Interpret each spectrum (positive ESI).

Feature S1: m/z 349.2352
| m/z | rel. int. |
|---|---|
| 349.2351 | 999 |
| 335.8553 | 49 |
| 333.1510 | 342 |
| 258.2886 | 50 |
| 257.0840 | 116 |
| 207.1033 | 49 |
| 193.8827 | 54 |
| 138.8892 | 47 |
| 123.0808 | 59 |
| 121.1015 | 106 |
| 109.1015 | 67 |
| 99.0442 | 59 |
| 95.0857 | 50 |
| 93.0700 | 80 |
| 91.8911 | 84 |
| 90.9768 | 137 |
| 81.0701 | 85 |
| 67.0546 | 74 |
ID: Best ion formula, uncertain: C19H34NaO4+. Possibly formed in the source. Observed at 5.3 min.

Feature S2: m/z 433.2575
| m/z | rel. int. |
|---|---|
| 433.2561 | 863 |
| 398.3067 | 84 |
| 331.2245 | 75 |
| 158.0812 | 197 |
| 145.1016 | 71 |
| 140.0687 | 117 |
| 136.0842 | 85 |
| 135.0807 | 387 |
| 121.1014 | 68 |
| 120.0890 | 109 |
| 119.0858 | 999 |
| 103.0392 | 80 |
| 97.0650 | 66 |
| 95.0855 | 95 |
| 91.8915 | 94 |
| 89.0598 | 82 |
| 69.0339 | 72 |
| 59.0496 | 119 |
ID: Fragments with one fitting formula: 158.0812 C7H12NO3+, 145.1016 C11H13+, 135.0807 C9H11O+, 121.1014 C9H13+, 119.0858 C9H11+, 103.0392 C4H7O3+, 97.0650 C6H9O+, 95.0855 C7H11+, 89.0598 C4H9O2+, 69.0339 C4H5O+, 59.0496 C3H7O+. No confident formula. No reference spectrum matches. Observed at 5.4 min.

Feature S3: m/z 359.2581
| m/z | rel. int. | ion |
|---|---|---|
| 318.2101 | 698 |  |
| 317.2065 | 912 |  |
| 281.2267 | 546 | C21H29+ (C2H6O3 lost) |
| 243.2106 | 521 | C18H27+ |
| 185.1330 | 264 | C14H17+ |
| 183.1171 | 207 | C14H15+ |
| 163.0754 | 999 | C10H11O2+ |
| 159.1170 | 288 | C12H15+ |
| 145.1015 | 212 | C11H13+ |
| 135.1170 | 189 | C10H15+ |
| 121.1014 | 220 | C9H13+ |
| 116.0531 | 190 |  |
| 105.0337 | 386 | C7H5O+ |
| 95.0855 | 283 | C7H11+ |
| 85.0286 | 287 | C4H5O2+ |
| 81.0701 | 228 | C6H9+ |
| 69.0703 | 196 | C5H9+ |
| 67.0546 | 196 | C5H7+ |
ID: Likely formula C23H34O3 ([M+H]+, ion C23H35O3+). Estimated probability 0.71. Observed at 5.4 min.
Possible structures for C23H34O3 [M+H]+ (probability): Pregnenolone acetate, CC(=O)OC1CCC2(C)C(=CCC3C2CCC2(C)C(C(C)=O)CCC32)C1: 16%; C#CC1(O)CCC2(C)C(CCC3C2CCC2(C)C(OC(C)=O)CCC32)C1: 11%; C#CC1(O)CCC2C3CCC4CC(OC(C)=O)CCC4(C)C3CCC21C: 4%; CC(=O)OC1CCC2C3C=CC4C(C)(C)C(=O)CCC4(C)C3CCC12C: 3%; not listed: 66%

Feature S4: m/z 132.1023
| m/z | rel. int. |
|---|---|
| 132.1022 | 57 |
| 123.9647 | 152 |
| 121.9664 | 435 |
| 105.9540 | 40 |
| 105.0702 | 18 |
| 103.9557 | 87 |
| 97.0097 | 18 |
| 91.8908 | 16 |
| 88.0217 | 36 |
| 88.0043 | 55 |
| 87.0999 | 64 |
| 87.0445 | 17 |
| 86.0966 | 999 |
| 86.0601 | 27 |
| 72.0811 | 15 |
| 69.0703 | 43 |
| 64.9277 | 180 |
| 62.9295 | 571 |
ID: Likely formula C6H13NO2 ([M+H]+, ion C6H14NO2+). Much of the strong signal is not assigned to this ion. Observed at 5.4 min.

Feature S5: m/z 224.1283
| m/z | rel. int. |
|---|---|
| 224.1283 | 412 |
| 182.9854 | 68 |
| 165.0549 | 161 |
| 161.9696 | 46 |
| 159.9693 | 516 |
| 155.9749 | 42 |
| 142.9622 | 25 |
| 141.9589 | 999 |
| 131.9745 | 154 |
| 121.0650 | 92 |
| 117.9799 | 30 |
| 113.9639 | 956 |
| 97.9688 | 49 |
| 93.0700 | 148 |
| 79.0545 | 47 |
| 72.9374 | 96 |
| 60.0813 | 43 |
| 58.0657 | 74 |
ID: Ion formula C12H18NO3+; adduct and structure open. This scan alone may not settle the call. Much of the strong signal is not assigned to this ion. Observed at 5.4 min.

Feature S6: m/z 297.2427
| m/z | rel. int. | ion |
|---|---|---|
| 279.2319 | 619 | C18H31O2+ (H2O lost) |
| 233.2263 | 191 | C17H29+ (CH2O2 + H2O lost) |
| 149.1328 | 280 | C11H17+ |
| 148.0254 | 238 |  |
| 139.1120 | 172 | C9H15O+ |
| 137.0964 | 327 | C9H13O+ |
| 123.1170 | 209 | C9H15+ |
| 121.1013 | 190 | C9H13+ |
| 116.0531 | 999 |  |
| 111.1169 | 221 | C8H15+ |
| 111.0807 | 199 | C7H11O+ |
| 109.1014 | 724 | C8H13+ |
| 107.0856 | 182 | C8H11+ |
| 95.0857 | 428 | C7H11+ |
| 88.0217 | 178 |  |
| 83.0857 | 227 | C6H11+ |
| 81.0701 | 279 | C6H9+ |
| 69.0702 | 344 | C5H9+ |
ID: Ion formula C18H33O3+; adduct and structure open. Estimated probability 0.99. Observed at 5.4 min.

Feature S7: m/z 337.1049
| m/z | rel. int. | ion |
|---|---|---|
| 337.1049 | 999 | C18H18NaO5+ (precursor) |
| 303.2319 | 372 |  |
| 229.1953 | 490 |  |
| 189.1641 | 711 |  |
| 161.1325 | 869 |  |
| 149.1327 | 301 |  |
| 147.1174 | 413 | C11H15+ |
| 135.1171 | 443 | C10H15+ |
| 133.1015 | 734 | C10H13+ |
| 123.1170 | 328 |  |
| 121.1014 | 941 | C9H13+ |
| 119.0858 | 736 | C9H11+ |
| 109.1014 | 428 | C8H13+ |
| 107.0857 | 540 | C8H11+ |
| 105.0701 | 521 | C8H9+ |
| 95.0856 | 992 | C7H11+ |
| 93.0700 | 459 | C7H9+ |
| 81.0701 | 952 | C6H9+ |
ID: Likely formula C18H18O5 ([M+Na]+, ion C18H18NaO5+). Estimated probability 0.80. Observed at 5.4 min.

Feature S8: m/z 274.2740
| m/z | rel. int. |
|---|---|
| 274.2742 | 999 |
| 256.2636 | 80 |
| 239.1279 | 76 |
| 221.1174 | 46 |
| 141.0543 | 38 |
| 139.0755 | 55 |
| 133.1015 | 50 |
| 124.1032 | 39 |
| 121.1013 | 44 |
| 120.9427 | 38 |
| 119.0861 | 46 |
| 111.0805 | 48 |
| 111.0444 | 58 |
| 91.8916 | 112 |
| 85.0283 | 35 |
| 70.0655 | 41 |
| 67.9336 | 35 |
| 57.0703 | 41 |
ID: Best ion formula, uncertain: C16H36NO2+. Observed at 5.4 min.

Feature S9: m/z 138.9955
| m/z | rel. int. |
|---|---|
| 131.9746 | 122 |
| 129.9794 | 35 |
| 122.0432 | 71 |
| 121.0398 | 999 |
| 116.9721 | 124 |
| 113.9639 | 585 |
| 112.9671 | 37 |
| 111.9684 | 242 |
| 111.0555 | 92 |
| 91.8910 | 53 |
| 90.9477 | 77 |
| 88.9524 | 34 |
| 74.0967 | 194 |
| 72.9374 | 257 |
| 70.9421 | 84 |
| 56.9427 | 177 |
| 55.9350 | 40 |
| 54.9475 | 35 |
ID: Reads as inorganic or metal-containing ion. Estimated probability 0.80. Observed at 5.5 min.

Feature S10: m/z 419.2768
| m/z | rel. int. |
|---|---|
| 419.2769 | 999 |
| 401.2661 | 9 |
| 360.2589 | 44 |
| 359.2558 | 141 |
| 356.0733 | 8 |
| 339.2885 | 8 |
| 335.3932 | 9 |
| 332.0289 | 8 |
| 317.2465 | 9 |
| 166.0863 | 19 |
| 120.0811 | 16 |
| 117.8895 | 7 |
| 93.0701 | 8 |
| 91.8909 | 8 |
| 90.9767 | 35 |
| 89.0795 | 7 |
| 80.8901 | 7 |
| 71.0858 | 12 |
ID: Precursor loses C2H4O2 to 359.2558. Fragments with one fitting formula: 120.0811 C8H10N+, 93.0701 C7H9+, 71.0858 C5H11+. No confident formula. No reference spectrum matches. Observed at 5.5 min.

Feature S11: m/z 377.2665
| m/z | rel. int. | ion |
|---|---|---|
| 377.2663 | 999 | C21H38NaO4+ (precursor) |
| 301.2527 | 111 | C21H33O+ (H5NaO3 lost) |
| 283.2415 | 65 | C21H31+ (H7NaO4 lost) |
| 258.8939 | 69 |  |
| 147.1167 | 83 | C11H15+ |
| 145.1015 | 74 | C11H13+ |
| 137.1329 | 67 | C10H17+ |
| 133.1013 | 93 | C10H13+ |
| 123.1172 | 85 | C9H15+ |
| 123.0805 | 81 | C8H11O+ |
| 121.1014 | 136 | C9H13+ |
| 119.0856 | 75 | C9H11+ |
| 109.1013 | 129 | C8H13+ |
| 97.0647 | 63 | C6H9O+ |
| 95.0857 | 377 | C7H11+ |
| 90.9767 | 73 |  |
| 81.0700 | 319 | C6H9+ |
| 67.0546 | 108 | C5H7+ |
ID: A weak lead: MG 18:2, C21H38O4, [M+Na]+. Estimated probability 0.59. Observed at 5.5 min.

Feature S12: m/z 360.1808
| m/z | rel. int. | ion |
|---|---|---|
| 283.2420 | 16 |  |
| 164.0789 | 121 |  |
| 163.0755 | 999 | C10H11O2+ |
| 121.1014 | 13 |  |
| 109.1014 | 10 |  |
| 106.0370 | 27 |  |
| 105.0337 | 357 | C7H5O+ |
| 95.0857 | 18 |  |
| 81.0701 | 16 |  |
| 67.0546 | 13 |  |
ID: [M+NH4]+ of C20H22O5; best candidate, uncertain: Di(propylene glycol) dibenzoate, CC(COCC(C)OC(=O)c1ccccc1)OC(=O)c1ccccc1. Estimated probability 0.63. Observed at 5.5 min.
Possible structures for C20H22O5 [M+NH4]+ (probability): Di(propylene glycol) dibenzoate, CC(COCC(C)OC(=O)c1ccccc1)OC(=O)c1ccccc1: 63%; 2-(2-benzoyloxypropoxy)propyl benzoate, CC(COC(=O)c1ccccc1)OCC(C)OC(=O)c1ccccc1: 14%; 2-(1-benzoyloxypropan-2-yloxy)propyl benzoate, CC(COC(=O)c1ccccc1)OC(C)COC(=O)c1ccccc1: 6%; 3-(3-benzoyloxypropoxy)propyl benzoate, O=C(OCCCOCCCOC(=O)c1ccccc1)c1ccccc1: 4%; not listed: 13%

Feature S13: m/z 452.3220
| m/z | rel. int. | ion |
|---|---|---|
| 392.0245 | 69 |  |
| 361.7895 | 68 |  |
| 317.1971 | 244 |  |
| 255.1602 | 171 |  |
| 217.1071 | 151 | C10H17O5+ |
| 173.0817 | 98 | C8H13O4+ |
| 163.1330 | 999 | C8H19O3+ |
| 157.0858 | 79 | C8H13O3+ |
| 155.0706 | 651 | C8H11O3+ |
| 145.1224 | 484 | C8H17O2+ |
| 107.0705 | 90 | C4H11O3+ |
| 91.8918 | 78 |  |
| 90.9768 | 224 |  |
| 89.0598 | 801 | C4H9O2+ |
| 86.0967 | 78 |  |
| 83.0858 | 72 | C6H11+ |
| 57.0704 | 74 | C4H9+ |
| 55.0548 | 82 | C4H7+ |
ID: [M+NH4]+ of C22H42O8; best candidate, uncertain: Bis[2-(2-butoxyethoxy)ethyl] hexandioate, CCCCOCCOCCOC(=O)CCCCC(=O)OCCOCCOCCCC. Estimated probability 0.68. Observed at 5.5 min.
Possible structures for C22H42O8 [M+NH4]+ (probability): Bis[2-(2-butoxyethoxy)ethyl] hexandioate, CCCCOCCOCCOC(=O)CCCCC(=O)OCCOCCOCCCC: 68%; bis[2-(2-butoxyethoxy)ethyl] 2-propylpropanedioate, CCCCOCCOCCOC(=O)C(CCC)C(=O)OCCOCCOCCCC: 3%; not listed: 29%

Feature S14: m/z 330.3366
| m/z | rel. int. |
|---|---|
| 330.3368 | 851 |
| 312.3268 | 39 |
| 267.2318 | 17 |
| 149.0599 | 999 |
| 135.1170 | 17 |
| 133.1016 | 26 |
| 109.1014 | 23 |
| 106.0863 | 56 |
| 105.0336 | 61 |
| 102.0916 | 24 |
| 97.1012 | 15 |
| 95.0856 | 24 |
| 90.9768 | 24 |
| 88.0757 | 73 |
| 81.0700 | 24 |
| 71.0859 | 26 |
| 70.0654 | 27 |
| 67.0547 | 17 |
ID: Likely formula C20H40O2 ([M+NH4]+, ion C20H44NO2+). Observed at 5.5 min.

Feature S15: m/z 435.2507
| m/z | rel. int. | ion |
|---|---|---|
| 435.2507 | 164 | C23H40KO5+ (precursor) |
| 378.8191 | 88 |  |
| 340.7849 | 91 |  |
| 288.9227 | 167 |  |
| 220.9349 | 286 |  |
| 133.0862 | 470 |  |
| 124.0810 | 96 |  |
| 119.0860 | 93 | C9H11+ |
| 91.8923 | 187 |  |
| 91.8897 | 104 |  |
| 90.9767 | 321 |  |
| 89.0599 | 999 |  |
| 85.1013 | 372 | C6H13+ |
| 83.0858 | 125 | C6H11+ |
| 71.0858 | 281 | C5H11+ |
| 69.0702 | 95 | C5H9+ |
| 59.0496 | 129 | C3H7O+ |
| 57.0704 | 314 | C4H9+ |
ID: Best ion formula, uncertain: C23H40KO5+. This ion alone may not settle the call. Estimated probability 0.54. Observed at 5.5 min.

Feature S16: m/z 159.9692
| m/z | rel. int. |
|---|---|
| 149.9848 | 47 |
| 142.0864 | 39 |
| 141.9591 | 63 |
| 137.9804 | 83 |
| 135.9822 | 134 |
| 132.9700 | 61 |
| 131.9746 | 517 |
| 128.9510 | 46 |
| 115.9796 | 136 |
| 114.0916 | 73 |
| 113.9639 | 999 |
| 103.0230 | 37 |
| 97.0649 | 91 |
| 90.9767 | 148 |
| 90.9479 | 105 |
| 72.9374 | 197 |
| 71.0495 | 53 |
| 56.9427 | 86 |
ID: Reads as inorganic or metal-containing ion. Estimated probability 0.80. Observed at 5.6 min.

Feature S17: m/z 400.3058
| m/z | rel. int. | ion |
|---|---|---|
| 383.2791 | 126 | C22H39O5+ (NH3 lost) |
| 367.2264 | 138 |  |
| 296.2953 | 102 | C19H38NO+ |
| 272.1576 | 183 |  |
| 271.1541 | 999 | C14H23O5+ (*c1ccc(OCCOCCOCCOCCO)cc1) |
| 209.1172 | 88 | C12H17O3+ |
| 207.1786 | 57 |  |
| 193.1225 | 113 | C12H17O2+ |
| 183.1029 | 59 |  |
| 165.0910 | 431 | C10H13O2+ |
| 147.1167 | 69 | C11H15+ |
| 147.0805 | 78 | C10H11O+ |
| 137.0599 | 57 | C8H9O2+ |
| 133.0863 | 218 |  |
| 121.0651 | 555 | C8H9O+ |
| 95.0856 | 59 | C7H11+ |
| 89.0598 | 448 |  |
| 57.0704 | 380 | C4H9+ (*C(C)(C)C) |
ID: [M+NH4]+ of C22H38O5, probably Triton X-45(n=4), CC(C)(C)CC(C)(C)c1ccc(OCCOCCOCCOCCO)cc1. Estimated probability 0.77. Observed at 5.6 min.
Possible structures for C22H38O5 [M+NH4]+ (probability): Triton X-45(n=4), CC(C)(C)CC(C)(C)c1ccc(OCCOCCOCCOCCO)cc1: 77%; not listed: 23%

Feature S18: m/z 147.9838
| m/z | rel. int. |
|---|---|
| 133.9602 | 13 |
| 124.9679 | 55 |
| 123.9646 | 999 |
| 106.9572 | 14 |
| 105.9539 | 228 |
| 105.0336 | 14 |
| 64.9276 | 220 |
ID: Reads as inorganic or metal-containing ion. Estimated probability 0.80. Observed at 5.6 min.

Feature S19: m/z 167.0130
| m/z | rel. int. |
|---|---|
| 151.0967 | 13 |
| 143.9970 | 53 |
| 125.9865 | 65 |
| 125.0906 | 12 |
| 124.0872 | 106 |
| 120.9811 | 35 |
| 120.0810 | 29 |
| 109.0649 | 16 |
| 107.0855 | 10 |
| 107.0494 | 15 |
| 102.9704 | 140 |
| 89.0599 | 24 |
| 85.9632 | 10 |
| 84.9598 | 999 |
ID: Reads as inorganic or metal-containing ion. Estimated probability 0.80. Observed at 5.6 min.

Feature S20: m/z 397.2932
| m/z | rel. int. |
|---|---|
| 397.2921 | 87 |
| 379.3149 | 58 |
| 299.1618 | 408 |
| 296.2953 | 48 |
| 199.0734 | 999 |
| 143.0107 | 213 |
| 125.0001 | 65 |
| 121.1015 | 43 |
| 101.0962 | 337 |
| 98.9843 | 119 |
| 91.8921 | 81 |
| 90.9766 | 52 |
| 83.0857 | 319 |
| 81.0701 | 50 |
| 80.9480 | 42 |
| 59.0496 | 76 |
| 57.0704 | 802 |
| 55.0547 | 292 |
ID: Fragments with one fitting formula: 101.0962 C6H13O+, 83.0857 C6H11+, 59.0496 C3H7O+, 57.0704 C4H9+, 55.0547 C4H7+. No confident formula. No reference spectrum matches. Observed at 5.6 min.

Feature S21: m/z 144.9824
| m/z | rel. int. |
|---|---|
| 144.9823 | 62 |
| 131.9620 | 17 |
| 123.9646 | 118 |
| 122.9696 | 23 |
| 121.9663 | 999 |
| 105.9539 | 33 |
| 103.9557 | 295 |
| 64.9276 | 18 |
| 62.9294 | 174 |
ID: Reads as inorganic or metal-containing ion. Estimated probability 0.80. Observed at 5.6 min.

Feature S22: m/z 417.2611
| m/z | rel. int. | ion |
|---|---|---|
| 417.2611 | 999 | C23H38NaO5+ (precursor) |
| 359.2556 | 19 | C21H36NaO3+ (C2H2O2 lost) |
| 357.2404 | 79 | C21H34NaO3+ (C2H4O2 lost) |
| 340.2330 | 17 |  |
| 339.2297 | 42 | C21H32NaO2+ (C2H6O3 lost) |
| 332.1864 | 15 |  |
| 316.2328 | 48 |  |
| 315.2296 | 170 | C19H32NaO2+ |
| 204.9574 | 15 |  |
| 120.0892 | 23 |  |
| 119.0856 | 30 | C9H11+ |
| 101.0597 | 16 | C5H9O2+ |
| 91.8910 | 19 |  |
| 90.9766 | 36 |  |
| 76.0759 | 26 |  |
| 74.0969 | 19 |  |
| 71.0859 | 20 | C5H11+ |
| 69.0702 | 17 | C5H9+ |
ID: Likely formula C23H38O5 ([M+Na]+, ion C23H38NaO5+). Estimated probability 0.74. Observed at 5.7 min.
Possible structures for C23H38O5 [M+Na]+ (probability): COC1CC2(CCC3(O2)C(C)CC(OC(C)=O)C2C(C)(C)CCCC23C)CO1: 5%; CC(=O)OCC=C(C)CCC1OC1(CO)CCCC(C)C(=O)C=C(C)C(C)C: 5%; not listed: 90%

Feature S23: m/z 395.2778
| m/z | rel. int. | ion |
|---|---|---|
| 395.2767 | 397 | C23H39O5+ (precursor) |
| 318.2505 | 318 |  |
| 317.2476 | 999 | C21H33O2+ (C2H6O3 lost) |
| 203.1433 | 156 | C14H19O+ |
| 153.1275 | 159 | C10H17O+ |
| 127.1121 | 133 | C8H15O+ |
| 121.1011 | 121 | C9H13+ |
| 121.0649 | 126 | C8H9O+ |
| 119.0857 | 204 | C9H11+ |
| 107.0855 | 128 | C8H11+ |
| 99.0805 | 616 | C6H11O+ |
| 95.0856 | 194 | C7H11+ |
| 93.0700 | 142 | C7H9+ |
| 81.0701 | 213 | C6H9+ |
| 81.0337 | 418 | C5H5O+ |
| 79.0544 | 123 | C6H7+ |
| 71.0858 | 840 | C5H11+ |
| 67.0546 | 206 | C5H7+ |
ID: Best ion formula, uncertain: C23H39O5+. This ion alone may not settle the call. Estimated probability 0.60. Observed at 5.7 min.

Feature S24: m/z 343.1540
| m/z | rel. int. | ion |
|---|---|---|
| 164.0788 | 115 |  |
| 163.0754 | 999 | C10H11O2+ |
| 106.0369 | 55 |  |
| 105.0336 | 695 | C7H5O+ |
ID: [M+H]+ of C20H22O5; best candidate, uncertain: Di(propylene glycol) dibenzoate, CC(COCC(C)OC(=O)c1ccccc1)OC(=O)c1ccccc1. Estimated probability 0.61. Observed at 5.7 min.
Possible structures for C20H22O5 [M+H]+ (probability): Di(propylene glycol) dibenzoate, CC(COCC(C)OC(=O)c1ccccc1)OC(=O)c1ccccc1: 61%; 2-(2-benzoyloxypropoxy)propyl benzoate, CC(COC(=O)c1ccccc1)OCC(C)OC(=O)c1ccccc1: 11%; 3-(3-benzoyloxypropoxy)propyl benzoate, O=C(OCCCOCCCOC(=O)c1ccccc1)c1ccccc1: 10%; 2-(1-benzoyloxypropan-2-yloxy)propyl benzoate, CC(COC(=O)c1ccccc1)OC(C)COC(=O)c1ccccc1: 9%; not listed: 9%

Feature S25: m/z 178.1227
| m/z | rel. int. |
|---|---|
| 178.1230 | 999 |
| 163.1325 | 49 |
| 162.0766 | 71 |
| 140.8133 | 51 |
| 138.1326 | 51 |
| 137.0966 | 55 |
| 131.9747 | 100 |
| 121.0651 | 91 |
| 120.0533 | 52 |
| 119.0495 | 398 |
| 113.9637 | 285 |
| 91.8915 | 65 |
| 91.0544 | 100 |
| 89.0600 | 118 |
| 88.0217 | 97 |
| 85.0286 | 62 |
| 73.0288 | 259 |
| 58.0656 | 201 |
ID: Best ion formula, uncertain: C11H16NO+. Observed at 5.7 min.

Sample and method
Organism or sample type: Homo sapiens
Mass spectrometer: Q Exactive
Study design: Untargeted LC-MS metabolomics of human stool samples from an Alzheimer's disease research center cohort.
Run details: material: stool
Dataset: U19 Stanford ADRC Samples
Repository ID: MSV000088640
